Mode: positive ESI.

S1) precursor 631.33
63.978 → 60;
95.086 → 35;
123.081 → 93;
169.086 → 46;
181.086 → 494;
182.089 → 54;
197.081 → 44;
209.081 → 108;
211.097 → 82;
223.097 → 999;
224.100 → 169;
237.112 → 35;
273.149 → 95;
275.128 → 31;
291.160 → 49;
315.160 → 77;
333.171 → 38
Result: Small ions: 123.081 C8H11O+. RT = 301 s

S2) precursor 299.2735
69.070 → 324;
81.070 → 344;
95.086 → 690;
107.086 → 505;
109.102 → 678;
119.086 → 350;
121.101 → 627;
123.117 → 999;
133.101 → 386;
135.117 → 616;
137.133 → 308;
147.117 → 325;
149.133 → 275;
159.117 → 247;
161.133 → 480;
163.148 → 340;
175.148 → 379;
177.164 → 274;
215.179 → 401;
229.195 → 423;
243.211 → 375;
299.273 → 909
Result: Small ions: 163.148 C12H19+, 161.133 C12H17+, 159.117 C12H15+, 149.133 C11H17+, 147.117 C11H15+, 137.133 C10H17+, 135.117 C10H15+, 133.101 C10H13+, 123.117 C9H15+, 121.101 C9H13+, 119.086 C9H11+, 109.102 C8H13+, 107.086 C8H11+, 95.086 C7H11+, 81.070 C6H9+, 69.070 C5H9+. RT = 301 s

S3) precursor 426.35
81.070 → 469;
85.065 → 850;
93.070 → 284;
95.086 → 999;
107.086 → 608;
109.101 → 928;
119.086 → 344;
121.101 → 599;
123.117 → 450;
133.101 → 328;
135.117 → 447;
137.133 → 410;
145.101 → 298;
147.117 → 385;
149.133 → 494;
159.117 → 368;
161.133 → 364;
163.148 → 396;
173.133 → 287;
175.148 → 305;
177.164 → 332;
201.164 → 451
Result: Small ions: 173.133 C13H17+, 163.148 C12H19+, 161.133 C12H17+, 159.117 C12H15+, 149.133 C11H17+, 147.117 C11H15+, 145.101 C11H13+, 137.133 C10H17+, 135.117 C10H15+, 133.101 C10H13+, 123.117 C9H15+, 121.101 C9H13+, 119.086 C9H11+, 109.101 C8H13+, 107.086 C8H11+, 95.086 C7H11+, 93.070 C7H9+, 85.065 C5H9O+, 81.070 C6H9+. RT = 302 s

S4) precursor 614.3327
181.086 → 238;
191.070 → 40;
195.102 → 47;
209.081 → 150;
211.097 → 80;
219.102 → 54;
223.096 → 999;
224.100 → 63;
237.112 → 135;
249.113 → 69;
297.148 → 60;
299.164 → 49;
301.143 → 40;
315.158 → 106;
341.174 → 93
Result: No annotation. RT = 304 s

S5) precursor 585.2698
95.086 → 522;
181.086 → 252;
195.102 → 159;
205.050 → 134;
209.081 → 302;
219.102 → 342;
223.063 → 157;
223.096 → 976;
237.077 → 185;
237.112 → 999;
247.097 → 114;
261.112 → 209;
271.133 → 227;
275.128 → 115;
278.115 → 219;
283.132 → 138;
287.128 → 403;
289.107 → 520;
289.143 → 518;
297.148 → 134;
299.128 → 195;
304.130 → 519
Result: Small ions: 95.086 C7H11+. RT = 306 s

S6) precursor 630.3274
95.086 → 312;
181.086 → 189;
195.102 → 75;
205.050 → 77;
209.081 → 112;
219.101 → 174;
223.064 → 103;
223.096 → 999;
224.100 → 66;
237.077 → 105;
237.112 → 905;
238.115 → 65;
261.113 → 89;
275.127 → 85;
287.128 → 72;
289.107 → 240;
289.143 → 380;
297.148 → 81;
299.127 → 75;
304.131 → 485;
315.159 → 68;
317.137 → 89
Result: Small ions: 95.086 C7H11+. RT = 306 s

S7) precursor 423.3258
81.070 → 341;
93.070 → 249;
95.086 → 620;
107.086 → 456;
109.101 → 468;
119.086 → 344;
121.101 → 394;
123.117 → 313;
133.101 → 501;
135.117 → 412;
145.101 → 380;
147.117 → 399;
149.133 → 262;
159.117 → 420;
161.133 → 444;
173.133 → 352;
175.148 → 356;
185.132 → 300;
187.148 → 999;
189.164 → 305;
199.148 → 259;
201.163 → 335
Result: Small ions: 173.133 C13H17+, 161.133 C12H17+, 159.117 C12H15+, 149.133 C11H17+, 147.117 C11H15+, 135.117 C10H15+, 133.101 C10H13+, 123.117 C9H15+, 121.101 C9H13+, 119.086 C9H11+, 109.101 C8H13+, 107.086 C8H11+, 95.086 C7H11+, 93.070 C7H9+, 81.070 C6H9+. RT = 309 s

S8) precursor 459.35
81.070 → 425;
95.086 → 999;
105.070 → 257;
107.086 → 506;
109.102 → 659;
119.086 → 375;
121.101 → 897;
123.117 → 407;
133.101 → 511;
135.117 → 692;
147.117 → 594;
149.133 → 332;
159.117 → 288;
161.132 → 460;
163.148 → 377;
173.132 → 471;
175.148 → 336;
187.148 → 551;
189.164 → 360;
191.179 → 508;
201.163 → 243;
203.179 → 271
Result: Small ions: 173.132 C13H17+, 163.148 C12H19+, 161.132 C12H17+, 159.117 C12H15+, 149.133 C11H17+, 147.117 C11H15+, 135.117 C10H15+, 133.101 C10H13+, 123.117 C9H15+, 121.101 C9H13+, 119.086 C9H11+, 109.102 C8H13+, 107.086 C8H11+, 105.070 C8H9+, 95.086 C7H11+, 81.070 C6H9+. RT = 310 s

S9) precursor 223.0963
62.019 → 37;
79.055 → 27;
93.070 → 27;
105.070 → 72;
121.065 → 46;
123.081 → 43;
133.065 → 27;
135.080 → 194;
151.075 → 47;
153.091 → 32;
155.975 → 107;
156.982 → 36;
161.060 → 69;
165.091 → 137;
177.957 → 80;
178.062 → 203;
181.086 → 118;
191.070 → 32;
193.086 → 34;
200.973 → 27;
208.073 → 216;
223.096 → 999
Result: Small ions: 135.080 C9H11O+, 123.081 C8H11O+, 121.065 C8H9O+, 105.070 C8H9+, 93.070 C7H9+, 79.055 C6H7+. RT = 319 s

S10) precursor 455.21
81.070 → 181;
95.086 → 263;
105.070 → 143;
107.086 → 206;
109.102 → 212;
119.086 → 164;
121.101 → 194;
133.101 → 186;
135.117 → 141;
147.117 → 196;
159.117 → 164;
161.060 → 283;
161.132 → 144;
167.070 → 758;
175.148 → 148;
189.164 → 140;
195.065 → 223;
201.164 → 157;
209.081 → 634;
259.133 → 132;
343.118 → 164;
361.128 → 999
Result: Small ions: 161.132 C12H17+, 159.117 C12H15+, 147.117 C11H15+, 135.117 C10H15+, 133.101 C10H13+, 121.101 C9H13+, 119.086 C9H11+, 109.102 C8H13+, 107.086 C8H11+, 105.070 C8H9+, 95.086 C7H11+, 81.070 C6H9+. RT = 322 s

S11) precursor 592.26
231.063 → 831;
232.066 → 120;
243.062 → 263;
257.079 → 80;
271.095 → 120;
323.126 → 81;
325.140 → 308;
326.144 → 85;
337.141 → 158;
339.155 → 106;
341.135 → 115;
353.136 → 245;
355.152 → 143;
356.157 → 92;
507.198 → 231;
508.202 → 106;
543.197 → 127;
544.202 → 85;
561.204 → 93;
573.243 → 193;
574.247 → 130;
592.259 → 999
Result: Composition C32H40NaO9+; not identified further. What was isolated is the M+1 isotope of that ion. RT = 327 s

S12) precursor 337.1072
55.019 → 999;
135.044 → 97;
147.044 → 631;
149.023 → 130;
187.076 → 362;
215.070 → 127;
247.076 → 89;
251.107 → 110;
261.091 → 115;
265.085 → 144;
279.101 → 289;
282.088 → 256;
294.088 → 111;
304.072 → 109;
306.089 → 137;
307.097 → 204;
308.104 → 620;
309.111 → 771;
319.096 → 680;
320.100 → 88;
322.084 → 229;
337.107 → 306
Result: Unassigned. RT = 331 s

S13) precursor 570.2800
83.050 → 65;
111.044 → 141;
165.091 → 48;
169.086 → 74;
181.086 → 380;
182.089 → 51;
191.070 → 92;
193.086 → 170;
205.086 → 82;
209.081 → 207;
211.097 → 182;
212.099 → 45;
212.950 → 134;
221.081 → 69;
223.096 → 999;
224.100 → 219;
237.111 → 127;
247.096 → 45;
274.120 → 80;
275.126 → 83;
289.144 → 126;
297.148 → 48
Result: Small ions: 111.044 C6H7O2+, 83.050 C5H7O+. RT = 332 s

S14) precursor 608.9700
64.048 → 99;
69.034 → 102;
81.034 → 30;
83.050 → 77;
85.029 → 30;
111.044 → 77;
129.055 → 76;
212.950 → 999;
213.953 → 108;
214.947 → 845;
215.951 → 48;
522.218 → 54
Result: Small ions: 129.055 C6H9O3+, 111.044 C6H7O2+, 83.050 C5H7O+, 69.034 C4H5O+. RT = 332 s

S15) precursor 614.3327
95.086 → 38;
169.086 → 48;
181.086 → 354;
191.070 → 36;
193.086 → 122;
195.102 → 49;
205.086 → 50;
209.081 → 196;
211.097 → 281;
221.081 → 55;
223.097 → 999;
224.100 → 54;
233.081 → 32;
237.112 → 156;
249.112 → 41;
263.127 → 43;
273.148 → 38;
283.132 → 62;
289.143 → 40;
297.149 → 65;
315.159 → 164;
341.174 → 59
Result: Not annotated. RT = 332 s

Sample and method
Species: Euphorbiaceae
Mass spectrometer: Q-Exactive Plus
Study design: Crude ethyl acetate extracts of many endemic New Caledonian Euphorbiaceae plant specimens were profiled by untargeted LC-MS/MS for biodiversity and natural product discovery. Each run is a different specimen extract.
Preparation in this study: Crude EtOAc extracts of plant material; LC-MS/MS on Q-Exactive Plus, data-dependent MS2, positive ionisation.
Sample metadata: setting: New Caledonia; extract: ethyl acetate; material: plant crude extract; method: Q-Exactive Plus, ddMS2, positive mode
Data set: New Caledonian Euphorbiaceae part2
